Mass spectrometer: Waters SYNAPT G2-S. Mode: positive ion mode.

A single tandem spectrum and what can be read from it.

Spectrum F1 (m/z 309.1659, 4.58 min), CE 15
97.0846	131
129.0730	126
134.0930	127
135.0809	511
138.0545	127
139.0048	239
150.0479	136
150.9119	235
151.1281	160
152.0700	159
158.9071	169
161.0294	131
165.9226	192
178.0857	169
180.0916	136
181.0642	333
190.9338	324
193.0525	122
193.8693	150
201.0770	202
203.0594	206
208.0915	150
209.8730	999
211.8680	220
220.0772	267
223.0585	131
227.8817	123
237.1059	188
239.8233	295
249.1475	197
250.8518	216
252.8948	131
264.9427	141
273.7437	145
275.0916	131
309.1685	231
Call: Neutral losses: C2H4O2 to 249.1475. Low-mass fragments fit 135.0809 C9H11O+.
